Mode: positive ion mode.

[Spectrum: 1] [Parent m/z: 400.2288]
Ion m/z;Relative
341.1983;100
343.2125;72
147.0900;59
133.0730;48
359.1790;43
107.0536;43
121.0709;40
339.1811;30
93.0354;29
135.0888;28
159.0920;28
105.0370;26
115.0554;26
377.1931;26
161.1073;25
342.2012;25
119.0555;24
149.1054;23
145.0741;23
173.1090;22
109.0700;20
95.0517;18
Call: Formula: undetermined. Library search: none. Retention time: 4.8 min.

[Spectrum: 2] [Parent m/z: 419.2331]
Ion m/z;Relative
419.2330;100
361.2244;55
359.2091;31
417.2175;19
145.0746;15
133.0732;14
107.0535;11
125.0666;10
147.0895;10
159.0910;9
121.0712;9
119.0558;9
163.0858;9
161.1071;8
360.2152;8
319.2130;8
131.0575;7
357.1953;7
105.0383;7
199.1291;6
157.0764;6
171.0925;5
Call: By mass alone: 157.0764 C10H9N2+. Formula: undetermined. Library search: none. Retention time: 3.9 min.

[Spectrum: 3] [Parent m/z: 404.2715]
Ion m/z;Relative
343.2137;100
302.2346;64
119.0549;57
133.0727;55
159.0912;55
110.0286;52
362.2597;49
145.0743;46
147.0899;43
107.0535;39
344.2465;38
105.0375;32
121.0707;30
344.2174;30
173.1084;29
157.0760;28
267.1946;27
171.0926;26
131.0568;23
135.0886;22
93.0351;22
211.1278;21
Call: Mass differences fit C2H2O to 362.2597. By mass alone: 157.0760 C10H9N2+. Formula: undetermined. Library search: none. Retention time: 4.9 min.

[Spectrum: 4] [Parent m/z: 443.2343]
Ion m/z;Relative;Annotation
385.2264;100;C26H29N2O+ (loss of C2H2O2)
386.2299;19;
383.2104;14;C26H27N2O+ (loss of C2H4O2)
443.2343;12;precursor
325.2017;6;
285.2072;4;
384.2137;3;
147.0899;3;
133.0723;3;
267.1941;2;
159.0921;2;
387.2366;2;
145.0742;2;
161.1071;2;
175.1246;2;
173.1096;2;
121.0715;2;
171.0928;2;
119.0553;2;
107.0531;2;
225.1449;2;
149.1064;2;
Call: Ion formula probably C28H31N2O3+. A better scan would help confirm this. (p = 0.78). Retention time: 5.3 min.

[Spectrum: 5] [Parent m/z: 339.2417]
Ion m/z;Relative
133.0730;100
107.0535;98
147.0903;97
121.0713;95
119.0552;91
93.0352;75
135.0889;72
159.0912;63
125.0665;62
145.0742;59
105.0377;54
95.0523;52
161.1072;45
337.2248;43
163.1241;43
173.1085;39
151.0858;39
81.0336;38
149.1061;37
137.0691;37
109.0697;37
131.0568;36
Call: By mass alone: 81.0336 C5H5O+. Formula: undetermined. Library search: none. Retention time: 4.1 min.

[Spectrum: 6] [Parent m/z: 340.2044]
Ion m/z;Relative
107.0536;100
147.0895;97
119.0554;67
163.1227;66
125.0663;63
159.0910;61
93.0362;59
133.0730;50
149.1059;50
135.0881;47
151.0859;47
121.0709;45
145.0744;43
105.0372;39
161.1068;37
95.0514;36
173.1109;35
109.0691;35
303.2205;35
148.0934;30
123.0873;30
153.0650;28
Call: By mass alone: 163.1227 C10H15N2+. Formula: undetermined. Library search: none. Retention time: 4.0 min.

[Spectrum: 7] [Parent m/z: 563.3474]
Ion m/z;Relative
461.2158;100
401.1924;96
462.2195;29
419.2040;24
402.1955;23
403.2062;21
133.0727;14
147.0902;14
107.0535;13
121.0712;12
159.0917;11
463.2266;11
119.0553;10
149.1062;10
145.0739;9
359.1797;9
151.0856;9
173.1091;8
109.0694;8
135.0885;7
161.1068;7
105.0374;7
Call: Formula: undetermined. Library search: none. Retention time: 5.0 min.

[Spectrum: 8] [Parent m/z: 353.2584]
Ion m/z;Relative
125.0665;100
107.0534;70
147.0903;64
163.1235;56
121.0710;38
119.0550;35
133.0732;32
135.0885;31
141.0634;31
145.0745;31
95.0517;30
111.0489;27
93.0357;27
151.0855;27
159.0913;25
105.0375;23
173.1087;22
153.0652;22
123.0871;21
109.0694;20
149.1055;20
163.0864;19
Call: By mass alone: 163.1235 C10H15N2+. Formula: undetermined. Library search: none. Retention time: 4.5 min.

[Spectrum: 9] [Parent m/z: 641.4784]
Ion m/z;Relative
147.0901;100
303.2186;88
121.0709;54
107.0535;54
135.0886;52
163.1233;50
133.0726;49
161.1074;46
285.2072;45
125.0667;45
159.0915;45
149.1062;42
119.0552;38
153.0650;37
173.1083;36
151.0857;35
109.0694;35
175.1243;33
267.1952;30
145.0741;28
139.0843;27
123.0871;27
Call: By mass alone: 163.1233 C10H15N2+. Formula: undetermined. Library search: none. Retention time: 4.7 min.

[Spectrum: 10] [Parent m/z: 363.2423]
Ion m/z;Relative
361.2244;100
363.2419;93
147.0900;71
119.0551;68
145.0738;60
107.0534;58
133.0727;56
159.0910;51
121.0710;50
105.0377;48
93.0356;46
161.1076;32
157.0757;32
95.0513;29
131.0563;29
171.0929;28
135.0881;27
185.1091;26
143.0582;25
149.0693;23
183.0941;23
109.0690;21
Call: By mass alone: 157.0757 C10H9N2+. Formula: undetermined. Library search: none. Retention time: 3.6 min.

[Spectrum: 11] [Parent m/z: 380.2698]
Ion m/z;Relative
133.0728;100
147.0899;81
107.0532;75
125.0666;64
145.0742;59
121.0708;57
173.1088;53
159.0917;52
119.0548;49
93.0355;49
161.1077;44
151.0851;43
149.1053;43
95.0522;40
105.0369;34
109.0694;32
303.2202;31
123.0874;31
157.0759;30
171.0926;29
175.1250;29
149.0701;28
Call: By mass alone: 157.0759 C10H9N2+. Formula: undetermined. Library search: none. Retention time: 3.8 min.

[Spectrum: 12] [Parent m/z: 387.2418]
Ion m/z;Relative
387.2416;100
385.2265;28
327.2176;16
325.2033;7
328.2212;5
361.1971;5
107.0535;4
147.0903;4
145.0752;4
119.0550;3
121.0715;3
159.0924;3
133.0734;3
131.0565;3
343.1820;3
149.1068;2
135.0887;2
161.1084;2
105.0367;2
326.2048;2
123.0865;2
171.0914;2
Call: By mass alone: 171.0914 C11H11N2+, 149.1068 C9H13N2+. Formula: undetermined. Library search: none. Retention time: 5.7 min.

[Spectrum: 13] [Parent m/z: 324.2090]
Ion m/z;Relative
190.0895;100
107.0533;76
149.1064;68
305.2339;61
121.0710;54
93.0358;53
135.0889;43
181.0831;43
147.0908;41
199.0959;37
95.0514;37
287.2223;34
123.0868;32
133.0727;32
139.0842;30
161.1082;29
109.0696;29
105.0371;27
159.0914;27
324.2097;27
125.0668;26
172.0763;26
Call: Formula: undetermined. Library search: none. Retention time: 6.0 min.

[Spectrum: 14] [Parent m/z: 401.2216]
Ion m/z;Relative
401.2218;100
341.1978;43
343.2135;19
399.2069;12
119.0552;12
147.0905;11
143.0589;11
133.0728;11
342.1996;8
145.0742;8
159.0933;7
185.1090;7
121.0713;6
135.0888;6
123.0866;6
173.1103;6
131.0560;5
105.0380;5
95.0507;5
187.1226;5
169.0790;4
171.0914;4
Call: By mass alone: 171.0914 C11H11N2+. Formula: undetermined. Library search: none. Retention time: 5.5 min.

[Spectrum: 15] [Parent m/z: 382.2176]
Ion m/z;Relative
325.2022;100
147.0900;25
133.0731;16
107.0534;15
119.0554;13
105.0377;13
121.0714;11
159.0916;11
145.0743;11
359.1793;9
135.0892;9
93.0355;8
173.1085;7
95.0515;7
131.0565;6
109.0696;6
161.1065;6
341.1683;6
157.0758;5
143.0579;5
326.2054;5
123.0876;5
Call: By mass alone: 157.0758 C10H9N2+. Formula: undetermined. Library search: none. Retention time: 5.2 min.

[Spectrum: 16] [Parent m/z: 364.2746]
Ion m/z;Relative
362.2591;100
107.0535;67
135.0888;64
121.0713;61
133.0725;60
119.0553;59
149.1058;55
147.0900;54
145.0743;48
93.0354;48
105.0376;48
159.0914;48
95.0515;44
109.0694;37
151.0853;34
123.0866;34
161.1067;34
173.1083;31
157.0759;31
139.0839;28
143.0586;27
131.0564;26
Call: By mass alone: 157.0759 C10H9N2+. Formula: undetermined. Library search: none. Retention time: 4.3 min.

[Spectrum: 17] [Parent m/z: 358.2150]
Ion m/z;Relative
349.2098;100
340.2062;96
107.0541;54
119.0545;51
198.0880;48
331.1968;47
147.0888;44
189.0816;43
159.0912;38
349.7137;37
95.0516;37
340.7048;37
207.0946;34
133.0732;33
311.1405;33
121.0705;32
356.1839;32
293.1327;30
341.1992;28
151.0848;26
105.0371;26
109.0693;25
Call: Formula: undetermined. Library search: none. Retention time: 3.1 min.

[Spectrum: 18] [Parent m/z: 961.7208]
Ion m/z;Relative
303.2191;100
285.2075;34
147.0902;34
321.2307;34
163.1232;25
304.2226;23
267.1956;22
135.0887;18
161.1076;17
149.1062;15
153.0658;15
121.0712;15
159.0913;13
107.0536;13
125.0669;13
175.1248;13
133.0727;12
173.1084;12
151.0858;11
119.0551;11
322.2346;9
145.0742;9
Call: By mass alone: 163.1232 C10H15N2+, 153.0658 C7H9N2O2+. Formula: undetermined. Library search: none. Retention time: 4.7 min.

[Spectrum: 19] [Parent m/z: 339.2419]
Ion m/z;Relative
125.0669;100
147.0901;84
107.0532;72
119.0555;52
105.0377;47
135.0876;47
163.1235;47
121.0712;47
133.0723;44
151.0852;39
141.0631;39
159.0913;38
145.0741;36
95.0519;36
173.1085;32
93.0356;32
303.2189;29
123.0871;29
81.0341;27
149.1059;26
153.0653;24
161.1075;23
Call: By mass alone: 163.1235 C10H15N2+. Formula: undetermined. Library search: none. Retention time: 3.5 min.

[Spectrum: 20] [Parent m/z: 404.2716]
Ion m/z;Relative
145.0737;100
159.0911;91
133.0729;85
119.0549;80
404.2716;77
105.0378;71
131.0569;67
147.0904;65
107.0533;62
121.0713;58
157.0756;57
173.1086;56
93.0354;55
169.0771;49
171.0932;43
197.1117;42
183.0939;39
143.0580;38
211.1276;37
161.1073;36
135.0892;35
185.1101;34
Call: By mass alone: 157.0756 C10H9N2+. Formula: undetermined. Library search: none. Retention time: 6.2 min.

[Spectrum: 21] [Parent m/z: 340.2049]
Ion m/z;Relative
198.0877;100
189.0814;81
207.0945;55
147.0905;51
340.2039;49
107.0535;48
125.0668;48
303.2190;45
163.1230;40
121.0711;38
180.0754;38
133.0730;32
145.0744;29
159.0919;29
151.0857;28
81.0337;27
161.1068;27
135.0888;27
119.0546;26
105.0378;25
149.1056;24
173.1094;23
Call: By mass alone: 163.1230 C10H15N2+, 81.0337 C5H5O+. Formula: undetermined. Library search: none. Retention time: 4.7 min.

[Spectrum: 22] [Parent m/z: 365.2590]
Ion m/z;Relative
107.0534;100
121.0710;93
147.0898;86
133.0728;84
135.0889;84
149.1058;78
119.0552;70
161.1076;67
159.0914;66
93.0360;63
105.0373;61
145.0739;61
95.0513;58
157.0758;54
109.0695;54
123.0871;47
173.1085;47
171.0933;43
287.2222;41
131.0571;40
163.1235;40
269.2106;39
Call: By mass alone: 163.1235 C10H15N2+, 157.0758 C10H9N2+. Formula: undetermined. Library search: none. Retention time: 5.7 min.

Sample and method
Organism or sample type: Sarcophyton glaucum
MS platform: maXis
Sample: genotype: clade D; method: C18 reverse phase, ESI positive, maXis; extract: dichloromethane-methanol (1:1); latitude and longitude as deposited: 7.34 N, 134.43 E; material: soft coral tissue, dried
Project: Sarcophyton coral samples from Palau
